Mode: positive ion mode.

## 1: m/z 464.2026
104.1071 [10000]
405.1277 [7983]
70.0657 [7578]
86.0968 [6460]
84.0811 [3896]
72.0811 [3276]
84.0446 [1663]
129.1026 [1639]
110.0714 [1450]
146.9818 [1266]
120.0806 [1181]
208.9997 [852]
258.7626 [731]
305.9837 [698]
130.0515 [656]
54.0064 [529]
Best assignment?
Tentative composition C18H36NNaO9P+. A better scan would help confirm this. Retention time: 3.2 min.
Annotated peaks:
- m/z 70.0657 C4H8N+
- m/z 72.0811 C4H10N+
- m/z 84.0446 C4H6NO+
- m/z 84.0811 C5H10N+
- m/z 86.0968 C5H12N+
- m/z 104.1071 C5H14NO+
- m/z 120.0806 C8H10N+
- m/z 146.9818 C2H5NaO4P+
- m/z 208.9997 C9H6O4P+
- m/z 405.1277 C15H27NaO9P+ (loss of C3H9N)

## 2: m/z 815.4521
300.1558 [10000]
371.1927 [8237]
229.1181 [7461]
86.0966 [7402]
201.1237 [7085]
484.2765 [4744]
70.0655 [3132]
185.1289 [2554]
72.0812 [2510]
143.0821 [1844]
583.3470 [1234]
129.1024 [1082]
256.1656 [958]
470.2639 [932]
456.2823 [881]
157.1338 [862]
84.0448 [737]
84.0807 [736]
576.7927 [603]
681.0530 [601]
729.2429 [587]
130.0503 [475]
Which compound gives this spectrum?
Low-mass fragments fit 157.1338 C8H17N2O+, 143.0821 C6H11N2O2+, 129.1024 C6H13N2O+, 86.0966 C5H12N+, 84.0807 C5H10N+, 84.0448 C4H6NO+, 72.0812 C4H10N+, 70.0655 C4H8N+. Often a marker: 86.0966 (leucine or isoleucine immonium), 70.0655 (proline immonium); isomers are possible. No confident formula. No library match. Retention time: 3.3 min.

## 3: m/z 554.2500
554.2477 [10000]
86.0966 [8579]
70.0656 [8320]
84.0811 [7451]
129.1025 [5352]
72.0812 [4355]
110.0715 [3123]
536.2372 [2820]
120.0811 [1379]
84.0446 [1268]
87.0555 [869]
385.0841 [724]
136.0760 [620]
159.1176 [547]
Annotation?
Tentative formulas, best first: C29H36N3O8+ (88% of fragment height). The first would be C29H35N3O8 as [M+H]+. If C29H36N3O8+: main product ions: 159.1176 C12H15+, 136.0760 C8H10NO+, 129.1025 C6H13N2O+, 120.0811 C8H10N+, 110.0715 C5H8N3+, 87.0555 C3H7N2O+, 86.0966 C5H12N+, 84.0811 C5H10N+, 84.0446 C4H6NO+, 72.0812 C4H10N+, 70.0656 C4H8N+. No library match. Retention time: 3.7 min.

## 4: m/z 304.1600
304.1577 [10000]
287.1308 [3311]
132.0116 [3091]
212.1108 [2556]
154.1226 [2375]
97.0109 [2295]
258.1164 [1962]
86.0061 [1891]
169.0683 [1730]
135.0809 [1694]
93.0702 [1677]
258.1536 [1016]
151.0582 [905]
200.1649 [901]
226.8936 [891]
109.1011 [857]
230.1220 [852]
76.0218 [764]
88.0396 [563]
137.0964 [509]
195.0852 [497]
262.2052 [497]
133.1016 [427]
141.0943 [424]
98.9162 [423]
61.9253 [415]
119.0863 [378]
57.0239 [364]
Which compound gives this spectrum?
Low-mass fragments fit 119.0863 C9H11+, 93.0702 C7H9+, 88.0396 C3H6NO2+. No confident formula. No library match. Retention time: 3.7 min.

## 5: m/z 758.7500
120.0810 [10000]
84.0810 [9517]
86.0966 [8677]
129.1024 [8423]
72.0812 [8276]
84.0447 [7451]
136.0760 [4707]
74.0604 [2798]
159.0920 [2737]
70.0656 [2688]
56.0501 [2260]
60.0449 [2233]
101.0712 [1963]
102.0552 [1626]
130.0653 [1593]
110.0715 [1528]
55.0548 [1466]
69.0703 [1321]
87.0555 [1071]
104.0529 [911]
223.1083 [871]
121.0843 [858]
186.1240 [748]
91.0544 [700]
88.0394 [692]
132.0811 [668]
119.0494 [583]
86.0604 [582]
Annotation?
Low-mass fragments fit 159.0920 C10H11N2+, 136.0760 C8H10NO+, 132.0811 C9H10N+, 130.0653 C9H8N+, 129.1024 C6H13N2O+, 120.0810 C8H10N+, 110.0715 C5H8N3+, 102.0552 C4H8NO2+, 101.0712 C4H9N2O+, 91.0544 C7H7+, 88.0394 C3H6NO2+, 87.0555 C3H7N2O+, 86.0966 C5H12N+, 86.0604 C4H8NO+, 84.0810 C5H10N+, 84.0447 C4H6NO+, 74.0604 C3H8NO+, 72.0812 C4H10N+, 70.0656 C4H8N+, 69.0703 C5H9+, 60.0449 C2H6NO+, 56.0501 C3H6N+, 55.0548 C4H7+. Often a marker: 159.0920 (tryptophan immonium), 136.0760 (tyrosine immonium), 130.0653 (indole methylene); isomers are possible. Tentative formulas, best first: C49H96N3O2+ (97% of fragment height). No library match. Retention time: 3.9 min.

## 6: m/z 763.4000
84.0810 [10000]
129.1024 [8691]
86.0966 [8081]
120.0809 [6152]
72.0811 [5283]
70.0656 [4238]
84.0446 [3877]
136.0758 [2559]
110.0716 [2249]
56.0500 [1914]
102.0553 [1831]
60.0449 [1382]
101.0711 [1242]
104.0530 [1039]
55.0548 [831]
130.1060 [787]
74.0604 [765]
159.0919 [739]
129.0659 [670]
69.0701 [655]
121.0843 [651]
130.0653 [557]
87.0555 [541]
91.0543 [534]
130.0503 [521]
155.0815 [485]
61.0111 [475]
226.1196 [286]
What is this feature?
Low-mass fragments fit 159.0919 C10H11N2+, 136.0758 C8H10NO+, 130.0653 C9H8N+, 130.0503 C5H8NO3+, 129.1024 C6H13N2O+, 129.0659 C5H9N2O2+, 120.0809 C8H10N+, 110.0716 C5H8N3+, 102.0553 C4H8NO2+, 101.0711 C4H9N2O+, 91.0543 C7H7+, 87.0555 C3H7N2O+, 86.0966 C5H12N+, 84.0810 C5H10N+, 84.0446 C4H6NO+, 74.0604 C3H8NO+, 72.0811 C4H10N+, 70.0656 C4H8N+, 69.0701 C5H9+, 60.0449 C2H6NO+, 56.0500 C3H6N+, 55.0548 C4H7+. Often a marker: 136.0758 (tyrosine immonium), 120.0809 (phenylalanine immonium), 110.0716 (histidine immonium); isomers are possible. No confident formula. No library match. Retention time: 3.9 min.

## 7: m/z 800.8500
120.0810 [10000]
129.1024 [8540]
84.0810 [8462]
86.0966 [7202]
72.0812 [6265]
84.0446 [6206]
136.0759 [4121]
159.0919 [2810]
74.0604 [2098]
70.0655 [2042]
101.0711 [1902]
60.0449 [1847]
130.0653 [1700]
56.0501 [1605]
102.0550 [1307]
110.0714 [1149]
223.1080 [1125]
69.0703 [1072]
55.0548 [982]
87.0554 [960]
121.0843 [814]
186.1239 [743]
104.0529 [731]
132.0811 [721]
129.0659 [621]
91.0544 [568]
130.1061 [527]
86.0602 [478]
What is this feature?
Low-mass fragments fit 159.0919 C10H11N2+, 136.0759 C8H10NO+, 132.0811 C9H10N+, 130.0653 C9H8N+, 129.1024 C6H13N2O+, 129.0659 C5H9N2O2+, 120.0810 C8H10N+, 110.0714 C5H8N3+, 102.0550 C4H8NO2+, 101.0711 C4H9N2O+, 91.0544 C7H7+, 87.0554 C3H7N2O+, 86.0966 C5H12N+, 84.0810 C5H10N+, 84.0446 C4H6NO+, 74.0604 C3H8NO+, 72.0812 C4H10N+, 70.0655 C4H8N+, 69.0703 C5H9+, 60.0449 C2H6NO+, 56.0501 C3H6N+, 55.0548 C4H7+. Often a marker: 159.0919 (tryptophan immonium), 136.0759 (tyrosine immonium), 130.0653 (indole methylene); isomers are possible. No confident formula. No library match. Retention time: 3.9 min.

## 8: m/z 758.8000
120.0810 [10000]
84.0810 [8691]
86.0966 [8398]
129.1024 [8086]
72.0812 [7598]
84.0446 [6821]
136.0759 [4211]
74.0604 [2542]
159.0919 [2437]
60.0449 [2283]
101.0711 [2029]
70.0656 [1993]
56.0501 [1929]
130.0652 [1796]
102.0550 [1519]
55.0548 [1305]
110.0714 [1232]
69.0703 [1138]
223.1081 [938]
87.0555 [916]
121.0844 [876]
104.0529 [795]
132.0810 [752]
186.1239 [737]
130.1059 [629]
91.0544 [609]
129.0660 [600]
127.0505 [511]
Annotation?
Low-mass fragments fit 159.0919 C10H11N2+, 136.0759 C8H10NO+, 132.0810 C9H10N+, 130.0652 C9H8N+, 129.1024 C6H13N2O+, 129.0660 C5H9N2O2+, 127.0505 C5H7N2O2+, 120.0810 C8H10N+, 110.0714 C5H8N3+, 102.0550 C4H8NO2+, 101.0711 C4H9N2O+, 91.0544 C7H7+, 87.0555 C3H7N2O+, 86.0966 C5H12N+, 84.0810 C5H10N+, 84.0446 C4H6NO+, 74.0604 C3H8NO+, 72.0812 C4H10N+, 70.0656 C4H8N+, 69.0703 C5H9+, 60.0449 C2H6NO+, 56.0501 C3H6N+, 55.0548 C4H7+. Often a marker: 159.0919 (tryptophan immonium), 136.0759 (tyrosine immonium), 130.0652 (indole methylene); isomers are possible. No confident formula. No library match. Retention time: 3.9 min.

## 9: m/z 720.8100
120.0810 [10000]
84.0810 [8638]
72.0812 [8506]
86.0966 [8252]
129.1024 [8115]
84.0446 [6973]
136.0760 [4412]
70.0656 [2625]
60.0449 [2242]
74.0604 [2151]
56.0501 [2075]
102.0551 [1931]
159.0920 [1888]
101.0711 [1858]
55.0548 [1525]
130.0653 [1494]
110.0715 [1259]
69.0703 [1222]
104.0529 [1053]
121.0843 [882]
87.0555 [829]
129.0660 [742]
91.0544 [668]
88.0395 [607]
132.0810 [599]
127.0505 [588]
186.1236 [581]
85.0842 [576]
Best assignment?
Low-mass fragments fit 159.0920 C10H11N2+, 136.0760 C8H10NO+, 132.0810 C9H10N+, 130.0653 C9H8N+, 129.1024 C6H13N2O+, 129.0660 C5H9N2O2+, 127.0505 C5H7N2O2+, 120.0810 C8H10N+, 110.0715 C5H8N3+, 102.0551 C4H8NO2+, 101.0711 C4H9N2O+, 91.0544 C7H7+, 88.0395 C3H6NO2+, 87.0555 C3H7N2O+, 86.0966 C5H12N+, 84.0810 C5H10N+, 84.0446 C4H6NO+, 74.0604 C3H8NO+, 72.0812 C4H10N+, 70.0656 C4H8N+, 69.0703 C5H9+, 60.0449 C2H6NO+, 56.0501 C3H6N+, 55.0548 C4H7+. Often a marker: 159.0920 (tryptophan immonium), 136.0760 (tyrosine immonium), 120.0810 (phenylalanine immonium); isomers are possible. No confident formula. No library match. Retention time: 4.0 min.

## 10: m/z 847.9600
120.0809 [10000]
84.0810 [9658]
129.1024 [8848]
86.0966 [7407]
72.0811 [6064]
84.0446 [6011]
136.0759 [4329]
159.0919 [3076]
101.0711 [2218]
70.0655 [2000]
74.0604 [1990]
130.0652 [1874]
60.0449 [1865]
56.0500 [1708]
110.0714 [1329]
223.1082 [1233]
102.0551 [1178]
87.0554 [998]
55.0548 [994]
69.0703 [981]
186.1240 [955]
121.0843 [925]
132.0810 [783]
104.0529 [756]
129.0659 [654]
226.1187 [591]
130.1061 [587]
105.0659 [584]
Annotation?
Low-mass fragments fit 159.0919 C10H11N2+, 136.0759 C8H10NO+, 132.0810 C9H10N+, 130.0652 C9H8N+, 129.1024 C6H13N2O+, 129.0659 C5H9N2O2+, 120.0809 C8H10N+, 110.0714 C5H8N3+, 105.0659 C3H9N2O2+, 102.0551 C4H8NO2+, 101.0711 C4H9N2O+, 87.0554 C3H7N2O+, 86.0966 C5H12N+, 84.0810 C5H10N+, 84.0446 C4H6NO+, 74.0604 C3H8NO+, 72.0811 C4H10N+, 70.0655 C4H8N+, 69.0703 C5H9+, 60.0449 C2H6NO+, 56.0500 C3H6N+, 55.0548 C4H7+. Often a marker: 159.0919 (tryptophan immonium), 136.0759 (tyrosine immonium), 130.0652 (indole methylene); isomers are possible. No confident formula. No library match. Retention time: 4.0 min.

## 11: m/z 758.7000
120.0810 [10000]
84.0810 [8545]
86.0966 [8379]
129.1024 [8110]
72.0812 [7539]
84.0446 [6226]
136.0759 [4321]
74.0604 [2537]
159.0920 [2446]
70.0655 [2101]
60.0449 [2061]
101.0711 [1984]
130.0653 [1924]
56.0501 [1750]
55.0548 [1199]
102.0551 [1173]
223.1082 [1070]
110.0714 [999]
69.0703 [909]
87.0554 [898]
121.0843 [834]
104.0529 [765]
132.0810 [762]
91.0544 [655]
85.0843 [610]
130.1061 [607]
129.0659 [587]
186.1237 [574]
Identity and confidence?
Low-mass fragments fit 159.0920 C10H11N2+, 136.0759 C8H10NO+, 132.0810 C9H10N+, 130.0653 C9H8N+, 129.1024 C6H13N2O+, 129.0659 C5H9N2O2+, 120.0810 C8H10N+, 110.0714 C5H8N3+, 102.0551 C4H8NO2+, 101.0711 C4H9N2O+, 91.0544 C7H7+, 87.0554 C3H7N2O+, 86.0966 C5H12N+, 84.0810 C5H10N+, 84.0446 C4H6NO+, 74.0604 C3H8NO+, 72.0812 C4H10N+, 70.0655 C4H8N+, 69.0703 C5H9+, 60.0449 C2H6NO+, 56.0501 C3H6N+, 55.0548 C4H7+. Often a marker: 159.0920 (tryptophan immonium), 136.0759 (tyrosine immonium), 130.0653 (indole methylene); isomers are possible. Tentative formulas, best first: C44H92N3O6+ (100% of fragment height). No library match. Retention time: 4.0 min.

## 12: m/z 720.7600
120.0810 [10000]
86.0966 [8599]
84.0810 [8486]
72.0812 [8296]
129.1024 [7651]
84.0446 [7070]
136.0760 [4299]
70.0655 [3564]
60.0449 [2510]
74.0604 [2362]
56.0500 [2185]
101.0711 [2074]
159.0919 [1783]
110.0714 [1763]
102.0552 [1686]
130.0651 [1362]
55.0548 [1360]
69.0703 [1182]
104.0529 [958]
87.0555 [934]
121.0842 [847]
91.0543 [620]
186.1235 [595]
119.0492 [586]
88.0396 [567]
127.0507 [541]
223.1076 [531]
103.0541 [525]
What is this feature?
Tentative formulas, best first: C48H98NO2+ (76% of fragment height). If C48H98NO2+: main product ions: 91.0543 C7H7+, 69.0703 C5H9+, 55.0548 C4H7+. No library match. Retention time: 4.0 min.

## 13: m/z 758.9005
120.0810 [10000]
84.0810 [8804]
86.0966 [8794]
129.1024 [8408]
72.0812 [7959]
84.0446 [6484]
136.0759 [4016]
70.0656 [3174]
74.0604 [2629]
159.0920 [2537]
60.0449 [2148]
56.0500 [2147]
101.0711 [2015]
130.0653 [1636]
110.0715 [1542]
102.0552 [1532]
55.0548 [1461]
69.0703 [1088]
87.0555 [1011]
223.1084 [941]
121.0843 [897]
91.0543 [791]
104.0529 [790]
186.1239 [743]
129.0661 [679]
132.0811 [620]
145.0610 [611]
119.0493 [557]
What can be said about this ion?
Low-mass fragments fit 159.0920 C10H11N2+, 145.0610 C5H9N2O3+, 136.0759 C8H10NO+, 132.0811 C9H10N+, 130.0653 C9H8N+, 129.1024 C6H13N2O+, 129.0661 C5H9N2O2+, 120.0810 C8H10N+, 110.0715 C5H8N3+, 102.0552 C4H8NO2+, 101.0711 C4H9N2O+, 91.0543 C7H7+, 87.0555 C3H7N2O+, 86.0966 C5H12N+, 84.0810 C5H10N+, 84.0446 C4H6NO+, 74.0604 C3H8NO+, 72.0812 C4H10N+, 70.0656 C4H8N+, 69.0703 C5H9+, 60.0449 C2H6NO+, 56.0500 C3H6N+, 55.0548 C4H7+. Often a marker: 159.0920 (tryptophan immonium), 136.0759 (tyrosine immonium), 130.0653 (indole methylene); isomers are possible. No confident formula. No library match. Retention time: 4.1 min.

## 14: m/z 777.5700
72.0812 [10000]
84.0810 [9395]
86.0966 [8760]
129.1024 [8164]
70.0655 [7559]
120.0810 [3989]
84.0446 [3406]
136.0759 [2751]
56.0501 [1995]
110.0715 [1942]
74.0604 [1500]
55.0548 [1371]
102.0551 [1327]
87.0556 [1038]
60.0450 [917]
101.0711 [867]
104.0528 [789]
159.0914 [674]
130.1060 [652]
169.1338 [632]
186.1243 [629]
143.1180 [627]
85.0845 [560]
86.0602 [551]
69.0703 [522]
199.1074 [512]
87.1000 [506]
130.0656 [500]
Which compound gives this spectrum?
Low-mass fragments fit 169.1338 C9H17N2O+, 159.0914 C10H11N2+, 143.1180 C7H15N2O+, 136.0759 C8H10NO+, 130.0656 C9H8N+, 129.1024 C6H13N2O+, 120.0810 C8H10N+, 110.0715 C5H8N3+, 102.0551 C4H8NO2+, 101.0711 C4H9N2O+, 87.0556 C3H7N2O+, 86.0966 C5H12N+, 86.0602 C4H8NO+, 84.0810 C5H10N+, 84.0446 C4H6NO+, 74.0604 C3H8NO+, 72.0812 C4H10N+, 70.0655 C4H8N+, 69.0703 C5H9+, 60.0450 C2H6NO+, 56.0501 C3H6N+, 55.0548 C4H7+. Often a marker: 136.0759 (tyrosine immonium), 120.0810 (phenylalanine immonium), 110.0715 (histidine immonium); isomers are possible. No confident formula. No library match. Retention time: 4.1 min.

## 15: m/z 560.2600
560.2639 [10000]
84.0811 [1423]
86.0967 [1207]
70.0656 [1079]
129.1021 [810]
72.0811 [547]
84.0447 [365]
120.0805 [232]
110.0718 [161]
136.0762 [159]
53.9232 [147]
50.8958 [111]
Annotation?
Low-mass fragments fit 136.0762 C8H10NO+, 120.0805 C8H10N+, 86.0967 C5H12N+, 84.0811 C5H10N+, 84.0447 C4H6NO+, 72.0811 C4H10N+, 70.0656 C4H8N+. Often a marker: 120.0805 (phenylalanine immonium), 86.0967 (leucine or isoleucine immonium), 84.0811 (lysine or pipecolate immonium); isomers are possible. Tentative formulas, best first: C28H38N3O9+ (91% of fragment height). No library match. Retention time: 4.1 min.

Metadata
Organism: Mus musculus
MS platform: Q Exactive
Preparation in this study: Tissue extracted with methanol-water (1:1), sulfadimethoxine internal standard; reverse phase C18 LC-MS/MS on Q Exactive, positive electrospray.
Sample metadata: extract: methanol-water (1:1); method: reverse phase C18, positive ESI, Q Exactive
Project: ABX 3D Mouse Plates 1-16
